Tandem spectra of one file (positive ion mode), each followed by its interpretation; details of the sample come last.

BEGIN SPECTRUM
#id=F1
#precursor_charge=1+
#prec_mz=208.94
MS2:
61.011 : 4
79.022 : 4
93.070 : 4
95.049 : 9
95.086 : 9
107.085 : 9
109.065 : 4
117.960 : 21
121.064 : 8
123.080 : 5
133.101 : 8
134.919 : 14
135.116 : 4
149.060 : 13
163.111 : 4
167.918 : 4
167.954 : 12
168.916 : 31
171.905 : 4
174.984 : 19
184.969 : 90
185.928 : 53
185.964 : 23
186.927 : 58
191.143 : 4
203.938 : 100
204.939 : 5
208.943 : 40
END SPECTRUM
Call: Likely inorganic or metal-containing ion. RT = 3.2 min

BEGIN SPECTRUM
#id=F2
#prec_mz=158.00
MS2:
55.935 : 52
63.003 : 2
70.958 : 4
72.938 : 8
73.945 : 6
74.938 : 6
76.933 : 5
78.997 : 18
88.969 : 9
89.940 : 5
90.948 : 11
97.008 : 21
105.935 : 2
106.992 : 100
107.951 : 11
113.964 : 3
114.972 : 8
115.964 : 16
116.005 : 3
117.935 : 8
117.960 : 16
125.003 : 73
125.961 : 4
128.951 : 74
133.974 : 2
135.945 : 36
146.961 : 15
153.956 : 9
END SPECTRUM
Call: Likely inorganic or metal-containing ion. RT = 3.2 min

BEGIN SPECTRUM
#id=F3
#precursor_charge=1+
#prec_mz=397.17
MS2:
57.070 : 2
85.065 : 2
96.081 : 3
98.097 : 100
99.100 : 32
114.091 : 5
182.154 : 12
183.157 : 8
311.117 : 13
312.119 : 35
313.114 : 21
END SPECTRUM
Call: Tentative composition C18H27N4O4S+. What was isolated is the M+2 isotope of that ion. RT = 3.2 min

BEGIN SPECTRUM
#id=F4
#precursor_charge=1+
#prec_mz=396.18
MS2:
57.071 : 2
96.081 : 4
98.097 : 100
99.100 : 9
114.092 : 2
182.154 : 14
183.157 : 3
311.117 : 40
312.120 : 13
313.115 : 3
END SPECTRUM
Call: Fragments with one fitting formula: 98.097 C6H12N+. RT = 3.2 min

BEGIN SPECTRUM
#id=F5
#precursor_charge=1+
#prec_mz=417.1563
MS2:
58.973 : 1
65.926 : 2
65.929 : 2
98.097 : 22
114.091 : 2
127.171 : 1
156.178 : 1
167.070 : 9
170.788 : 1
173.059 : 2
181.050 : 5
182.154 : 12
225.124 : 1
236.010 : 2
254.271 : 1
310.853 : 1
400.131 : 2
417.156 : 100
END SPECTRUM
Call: Fragments with one fitting formula: 114.091 C6H12NO+, 98.097 C6H12N+. RT = 3.2 min

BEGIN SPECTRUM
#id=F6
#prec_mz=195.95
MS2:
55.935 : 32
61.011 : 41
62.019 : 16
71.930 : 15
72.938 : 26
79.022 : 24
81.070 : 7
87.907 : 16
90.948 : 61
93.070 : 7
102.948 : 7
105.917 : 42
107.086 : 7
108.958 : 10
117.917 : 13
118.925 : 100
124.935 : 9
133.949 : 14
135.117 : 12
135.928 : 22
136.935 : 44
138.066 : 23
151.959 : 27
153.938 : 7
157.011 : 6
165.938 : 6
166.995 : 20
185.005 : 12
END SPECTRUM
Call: Likely inorganic or metal-containing ion. RT = 3.2 min

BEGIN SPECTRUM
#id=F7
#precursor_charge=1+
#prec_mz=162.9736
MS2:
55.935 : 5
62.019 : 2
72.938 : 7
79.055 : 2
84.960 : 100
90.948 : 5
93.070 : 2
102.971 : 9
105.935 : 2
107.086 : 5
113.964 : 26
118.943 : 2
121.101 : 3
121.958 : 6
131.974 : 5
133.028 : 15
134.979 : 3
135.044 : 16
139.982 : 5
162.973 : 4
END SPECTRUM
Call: Likely inorganic or metal-containing ion. RT = 3.2 min

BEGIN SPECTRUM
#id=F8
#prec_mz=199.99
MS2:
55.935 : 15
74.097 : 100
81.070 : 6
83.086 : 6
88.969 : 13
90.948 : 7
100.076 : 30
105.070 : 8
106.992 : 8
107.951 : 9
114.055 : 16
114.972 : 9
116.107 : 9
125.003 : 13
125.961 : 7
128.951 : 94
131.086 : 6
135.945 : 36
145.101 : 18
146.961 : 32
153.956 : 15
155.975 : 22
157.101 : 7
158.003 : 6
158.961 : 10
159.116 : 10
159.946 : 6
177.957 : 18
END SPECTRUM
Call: Reads as iron adduct ion (FeC4H13O3Cl+). RT = 3.2 min

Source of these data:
Source: Euphorbiaceae
Acquired on: Q-Exactive Plus
Preparation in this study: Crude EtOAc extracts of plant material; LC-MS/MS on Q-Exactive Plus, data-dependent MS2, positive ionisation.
Extract: ethyl acetate
Material: plant crude extract
Method: Q-Exactive Plus, ddMS2, positive mode
Setting: New Caledonia
Data set: New Caledonian Euphorbiaceae part2
